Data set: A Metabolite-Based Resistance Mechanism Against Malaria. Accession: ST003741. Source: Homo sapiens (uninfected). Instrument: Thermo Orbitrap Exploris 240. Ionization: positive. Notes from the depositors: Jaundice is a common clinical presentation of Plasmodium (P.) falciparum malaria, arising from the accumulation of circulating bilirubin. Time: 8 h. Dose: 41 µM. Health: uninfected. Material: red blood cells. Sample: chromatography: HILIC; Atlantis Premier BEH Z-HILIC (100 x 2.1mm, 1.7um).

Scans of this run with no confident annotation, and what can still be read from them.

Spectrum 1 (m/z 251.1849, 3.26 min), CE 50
m/z: 59.0492 height: 999 ann: C3H7O+
m/z: 64.0458 height: 305
m/z: 195.0397 height: 245
m/z: 230.8916 height: 301
What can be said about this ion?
Best ion formula, uncertain: C12H27O5+.
Candidates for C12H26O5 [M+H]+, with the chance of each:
  0.37 Tetrapropylene glycol, CC(O)COC(C)COC(C)COC(C)CO
  0.63 not listed

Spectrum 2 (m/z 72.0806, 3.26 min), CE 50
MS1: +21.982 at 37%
m/z: 55.0541 height: 238 ann: C4H7+
m/z: 63.2267 height: 128
m/z: 72.0807 height: 999 ann: C4H10N+ (precursor)
What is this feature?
Composition C4H10N+; not identified further. This scan alone may not settle the call.

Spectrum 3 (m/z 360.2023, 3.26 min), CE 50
m/z: 53.1333 height: 240
m/z: 56.8749 height: 237
m/z: 58.0652 height: 421 ann: C3H8N+
m/z: 60.5937 height: 259
m/z: 67.4809 height: 219
m/z: 91.0543 height: 999 ann: C7H7+
m/z: 227.4590 height: 289
What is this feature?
Best ion formula, uncertain: C18H26N5O3+. The spectrum may be mixed.

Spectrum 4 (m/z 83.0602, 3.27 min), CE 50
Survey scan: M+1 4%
m/z: 42.0338 height: 999 ann: C2H4N+
m/z: 46.5960 height: 21
m/z: 83.0603 height: 210 ann: C4H7N2+ (precursor)
Best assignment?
Composition C4H7N2+; not identified further. This scan alone may not settle the call.

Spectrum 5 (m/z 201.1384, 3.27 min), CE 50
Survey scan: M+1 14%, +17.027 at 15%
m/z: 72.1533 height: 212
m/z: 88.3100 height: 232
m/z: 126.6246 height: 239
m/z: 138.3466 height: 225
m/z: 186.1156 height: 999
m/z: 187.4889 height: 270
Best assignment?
Composition C13H17N2+; not identified further. This scan alone may not settle the call. Much of the strong signal is not assigned to this ion.

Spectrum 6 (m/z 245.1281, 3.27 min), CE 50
m/z: 58.0652 height: 476 ann: C3H8N+
m/z: 87.3780 height: 226
m/z: 102.9758 height: 215
m/z: 245.1282 height: 999 ann: C14H17N2O2+ (precursor)
Annotation?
Composition C14H17N2O2+; not identified further. This scan alone may not settle the call.

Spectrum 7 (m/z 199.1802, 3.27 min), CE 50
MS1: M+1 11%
m/z: 74.0965 height: 999 ann: C4H12N+
m/z: 100.0759 height: 256 ann: C5H10NO+
m/z: 175.1594 height: 214
m/z: 188.1240 height: 195
What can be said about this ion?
Ion C11H23N2O+, likely [M+H]+ of C11H22N2O; structure open. Class: Organic carbonic acids and derivatives.
Candidates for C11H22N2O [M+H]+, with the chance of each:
  0.37 3-cyclohexyl-1,1-diethylurea, CCN(CC)C(=O)NC1CCCCC1
  0.63 not listed

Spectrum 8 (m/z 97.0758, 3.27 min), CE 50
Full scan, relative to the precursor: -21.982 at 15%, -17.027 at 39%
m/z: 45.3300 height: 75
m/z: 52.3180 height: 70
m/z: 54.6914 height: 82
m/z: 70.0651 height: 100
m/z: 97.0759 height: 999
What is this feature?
Composition C5H9N2+; not identified further. This scan alone may not settle the call.
